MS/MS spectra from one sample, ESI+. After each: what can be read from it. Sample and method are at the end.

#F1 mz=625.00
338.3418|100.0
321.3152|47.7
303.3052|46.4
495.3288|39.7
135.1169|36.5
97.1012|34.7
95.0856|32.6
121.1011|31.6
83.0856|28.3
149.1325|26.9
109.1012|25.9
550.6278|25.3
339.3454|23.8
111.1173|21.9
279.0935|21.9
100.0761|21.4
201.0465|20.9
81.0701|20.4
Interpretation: Likely siloxane background ion. This scan alone may not settle the call. Estimated probability 0.93. Retention 760 s.

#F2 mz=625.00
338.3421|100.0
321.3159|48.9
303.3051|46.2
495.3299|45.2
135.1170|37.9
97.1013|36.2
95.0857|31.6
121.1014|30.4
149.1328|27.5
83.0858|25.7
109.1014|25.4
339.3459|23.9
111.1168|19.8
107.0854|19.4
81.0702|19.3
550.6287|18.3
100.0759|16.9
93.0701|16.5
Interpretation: Likely siloxane background ion. This scan alone may not settle the call. Estimated probability 0.93. Retention 761 s.

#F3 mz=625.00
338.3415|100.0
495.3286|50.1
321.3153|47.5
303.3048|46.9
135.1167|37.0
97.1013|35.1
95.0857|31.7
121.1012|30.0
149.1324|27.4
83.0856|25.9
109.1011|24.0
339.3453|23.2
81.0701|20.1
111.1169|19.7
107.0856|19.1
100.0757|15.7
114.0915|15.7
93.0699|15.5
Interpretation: Likely siloxane background ion. This scan alone may not settle the call. Estimated probability 0.93. Retention 761 s.

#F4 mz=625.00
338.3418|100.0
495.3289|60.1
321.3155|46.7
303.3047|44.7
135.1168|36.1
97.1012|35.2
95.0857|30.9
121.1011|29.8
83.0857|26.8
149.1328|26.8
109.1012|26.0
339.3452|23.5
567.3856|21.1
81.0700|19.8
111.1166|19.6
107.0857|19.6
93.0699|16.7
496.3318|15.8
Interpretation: Likely siloxane background ion. This scan alone may not settle the call. Estimated probability 0.93. Retention 761 s.

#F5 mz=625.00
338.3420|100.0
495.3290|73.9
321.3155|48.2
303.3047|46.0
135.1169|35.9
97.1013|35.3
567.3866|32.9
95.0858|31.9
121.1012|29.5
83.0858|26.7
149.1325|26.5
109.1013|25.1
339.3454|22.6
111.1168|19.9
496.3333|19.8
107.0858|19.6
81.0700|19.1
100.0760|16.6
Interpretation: Likely siloxane background ion. This scan alone may not settle the call. Estimated probability 0.93. Retention 761 s.

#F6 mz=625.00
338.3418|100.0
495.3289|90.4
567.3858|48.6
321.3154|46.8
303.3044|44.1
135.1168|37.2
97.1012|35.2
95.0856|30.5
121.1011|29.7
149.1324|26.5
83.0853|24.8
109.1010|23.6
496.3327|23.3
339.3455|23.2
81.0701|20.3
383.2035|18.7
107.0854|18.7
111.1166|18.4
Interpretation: Likely siloxane background ion. This scan alone may not settle the call. Estimated probability 0.93. Retention 762 s.

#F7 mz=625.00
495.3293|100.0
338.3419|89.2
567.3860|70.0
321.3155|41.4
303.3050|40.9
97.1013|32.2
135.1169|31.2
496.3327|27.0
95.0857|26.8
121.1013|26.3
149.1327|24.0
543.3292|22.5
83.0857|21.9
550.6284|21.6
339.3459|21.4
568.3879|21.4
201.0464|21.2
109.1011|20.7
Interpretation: Likely siloxane background ion. This scan alone may not settle the call. Estimated probability 0.93. Retention 762 s.

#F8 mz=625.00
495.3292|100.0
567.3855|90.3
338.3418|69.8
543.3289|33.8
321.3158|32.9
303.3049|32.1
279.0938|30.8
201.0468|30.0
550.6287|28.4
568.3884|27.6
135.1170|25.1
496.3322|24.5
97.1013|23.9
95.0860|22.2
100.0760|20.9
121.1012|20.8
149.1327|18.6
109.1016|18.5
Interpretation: Likely siloxane background ion. This scan alone may not settle the call. Estimated probability 0.93. Retention 762 s.

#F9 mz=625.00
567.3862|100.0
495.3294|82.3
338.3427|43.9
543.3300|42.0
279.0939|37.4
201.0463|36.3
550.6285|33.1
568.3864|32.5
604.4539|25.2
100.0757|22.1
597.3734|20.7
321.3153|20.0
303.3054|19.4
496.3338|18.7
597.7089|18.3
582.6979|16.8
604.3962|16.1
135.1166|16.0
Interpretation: Likely siloxane background ion. This scan alone may not settle the call. Estimated probability 0.93. Retention 762 s.

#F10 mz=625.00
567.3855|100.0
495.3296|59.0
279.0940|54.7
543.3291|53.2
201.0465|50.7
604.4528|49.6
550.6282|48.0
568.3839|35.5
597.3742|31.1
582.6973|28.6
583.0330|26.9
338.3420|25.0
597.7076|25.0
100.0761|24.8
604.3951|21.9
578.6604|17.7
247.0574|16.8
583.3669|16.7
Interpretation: Likely siloxane background ion. This scan alone may not settle the call. Estimated probability 0.93. Retention 763 s.

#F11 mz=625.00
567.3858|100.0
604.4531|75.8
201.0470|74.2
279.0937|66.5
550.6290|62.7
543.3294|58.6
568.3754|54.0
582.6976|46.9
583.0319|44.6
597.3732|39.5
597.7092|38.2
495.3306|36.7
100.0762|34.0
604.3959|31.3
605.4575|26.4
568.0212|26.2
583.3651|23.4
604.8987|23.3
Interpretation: Likely siloxane background ion. This scan alone may not settle the call. Estimated probability 0.93. Retention 763 s.

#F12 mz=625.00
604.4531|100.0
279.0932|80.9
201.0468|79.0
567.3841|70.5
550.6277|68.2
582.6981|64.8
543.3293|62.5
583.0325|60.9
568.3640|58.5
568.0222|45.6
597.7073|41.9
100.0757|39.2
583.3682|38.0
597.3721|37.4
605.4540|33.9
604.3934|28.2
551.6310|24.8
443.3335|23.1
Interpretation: Likely siloxane background ion. This scan alone may not settle the call. Estimated probability 0.93. Retention 763 s.

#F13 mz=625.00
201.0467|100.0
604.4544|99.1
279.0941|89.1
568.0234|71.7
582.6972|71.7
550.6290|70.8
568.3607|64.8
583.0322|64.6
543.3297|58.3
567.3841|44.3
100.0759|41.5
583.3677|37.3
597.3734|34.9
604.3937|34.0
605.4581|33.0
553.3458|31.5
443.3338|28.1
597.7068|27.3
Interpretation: Likely siloxane background ion. This scan alone may not settle the call. Estimated probability 0.93. Retention 763 s.

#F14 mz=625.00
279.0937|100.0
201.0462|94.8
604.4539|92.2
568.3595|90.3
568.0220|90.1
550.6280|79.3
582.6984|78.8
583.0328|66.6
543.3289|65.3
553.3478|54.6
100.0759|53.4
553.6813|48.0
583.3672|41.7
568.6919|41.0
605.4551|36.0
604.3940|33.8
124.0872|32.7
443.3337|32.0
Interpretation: Likely siloxane background ion. This scan alone may not settle the call. Estimated probability 0.93. Retention 764 s.

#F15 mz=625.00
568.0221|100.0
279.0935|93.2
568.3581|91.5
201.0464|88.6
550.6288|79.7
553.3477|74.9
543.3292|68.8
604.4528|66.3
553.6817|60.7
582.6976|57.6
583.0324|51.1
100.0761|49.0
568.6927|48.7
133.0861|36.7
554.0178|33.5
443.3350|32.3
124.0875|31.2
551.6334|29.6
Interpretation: Likely siloxane background ion. This scan alone may not settle the call. Estimated probability 0.93. Retention 764 s.

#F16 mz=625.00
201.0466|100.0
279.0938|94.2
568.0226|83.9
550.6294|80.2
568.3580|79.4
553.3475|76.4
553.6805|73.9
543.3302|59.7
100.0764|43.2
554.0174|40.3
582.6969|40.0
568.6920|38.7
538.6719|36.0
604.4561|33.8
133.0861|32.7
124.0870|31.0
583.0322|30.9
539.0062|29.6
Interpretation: Likely siloxane background ion. This scan alone may not settle the call. Estimated probability 0.93. Retention 764 s.

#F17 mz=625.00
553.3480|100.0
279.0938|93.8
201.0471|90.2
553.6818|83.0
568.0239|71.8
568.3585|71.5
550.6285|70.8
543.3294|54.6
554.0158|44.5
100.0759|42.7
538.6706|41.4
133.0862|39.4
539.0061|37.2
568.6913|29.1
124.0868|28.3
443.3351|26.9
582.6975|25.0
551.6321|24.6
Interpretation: Likely siloxane background ion. This scan alone may not settle the call. Estimated probability 0.93. Retention 764 s.

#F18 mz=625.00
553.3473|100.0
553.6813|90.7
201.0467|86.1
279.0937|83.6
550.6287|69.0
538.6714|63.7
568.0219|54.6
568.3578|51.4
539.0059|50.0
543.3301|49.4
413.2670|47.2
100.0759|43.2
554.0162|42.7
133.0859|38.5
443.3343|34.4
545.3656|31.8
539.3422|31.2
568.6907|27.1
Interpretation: Likely siloxane background ion. This scan alone may not settle the call. Estimated probability 0.93. Retention 765 s.

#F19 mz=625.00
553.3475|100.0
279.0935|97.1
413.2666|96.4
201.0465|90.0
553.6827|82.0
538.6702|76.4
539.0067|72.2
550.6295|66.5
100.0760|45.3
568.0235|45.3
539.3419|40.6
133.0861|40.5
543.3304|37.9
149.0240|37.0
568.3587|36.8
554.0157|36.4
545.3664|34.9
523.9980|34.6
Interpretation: Likely siloxane background ion. This scan alone may not settle the call. Estimated probability 0.93. Retention 765 s.

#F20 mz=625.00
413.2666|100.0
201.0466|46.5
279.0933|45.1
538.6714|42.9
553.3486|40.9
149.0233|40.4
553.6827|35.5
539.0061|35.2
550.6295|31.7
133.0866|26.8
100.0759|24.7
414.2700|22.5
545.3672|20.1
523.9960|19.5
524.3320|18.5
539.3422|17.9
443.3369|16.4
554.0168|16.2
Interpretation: Likely siloxane background ion. This scan alone may not settle the call. Estimated probability 0.93. Retention 765 s.

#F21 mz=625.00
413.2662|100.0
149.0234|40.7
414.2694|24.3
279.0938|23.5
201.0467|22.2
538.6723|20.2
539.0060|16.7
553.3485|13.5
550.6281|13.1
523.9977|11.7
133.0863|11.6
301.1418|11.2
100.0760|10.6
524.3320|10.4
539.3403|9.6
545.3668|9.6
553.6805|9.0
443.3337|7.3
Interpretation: Likely siloxane background ion. This scan alone may not settle the call. Estimated probability 0.93. Retention 765 s.

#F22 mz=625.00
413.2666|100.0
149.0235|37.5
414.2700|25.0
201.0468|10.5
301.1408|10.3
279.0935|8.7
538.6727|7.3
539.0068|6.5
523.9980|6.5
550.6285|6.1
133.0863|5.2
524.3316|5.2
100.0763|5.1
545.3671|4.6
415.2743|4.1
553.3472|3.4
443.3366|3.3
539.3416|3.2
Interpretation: Likely siloxane background ion. This scan alone may not settle the call. Estimated probability 0.93. Retention 766 s.

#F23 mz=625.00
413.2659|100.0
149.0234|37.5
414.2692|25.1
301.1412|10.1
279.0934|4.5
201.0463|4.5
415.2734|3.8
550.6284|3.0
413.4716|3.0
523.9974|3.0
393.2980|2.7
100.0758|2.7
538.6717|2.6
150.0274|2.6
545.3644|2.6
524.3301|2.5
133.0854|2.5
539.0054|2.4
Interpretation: Likely siloxane background ion. This scan alone may not settle the call. Estimated probability 0.93. Retention 766 s.

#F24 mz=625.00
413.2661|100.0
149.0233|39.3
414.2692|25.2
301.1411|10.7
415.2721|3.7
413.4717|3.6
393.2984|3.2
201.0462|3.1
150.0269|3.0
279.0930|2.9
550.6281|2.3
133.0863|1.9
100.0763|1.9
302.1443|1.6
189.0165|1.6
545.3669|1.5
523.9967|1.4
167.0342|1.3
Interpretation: Likely siloxane background ion. This scan alone may not settle the call. Estimated probability 0.93. Retention 766 s.

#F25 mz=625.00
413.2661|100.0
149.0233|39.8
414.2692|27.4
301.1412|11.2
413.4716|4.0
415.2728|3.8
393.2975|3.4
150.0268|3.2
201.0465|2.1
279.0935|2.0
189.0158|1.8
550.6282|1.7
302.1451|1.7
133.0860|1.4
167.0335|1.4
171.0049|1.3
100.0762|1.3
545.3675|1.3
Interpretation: Likely siloxane background ion. This scan alone may not settle the call. Estimated probability 0.93. Retention 767 s.

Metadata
Source given for the study: cover crops
Study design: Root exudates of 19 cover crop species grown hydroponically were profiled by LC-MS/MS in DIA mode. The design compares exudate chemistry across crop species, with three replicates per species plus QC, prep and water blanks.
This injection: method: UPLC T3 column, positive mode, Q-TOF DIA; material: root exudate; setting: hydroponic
Dataset: CoverCrop RootExudates LCMS/MS DIA
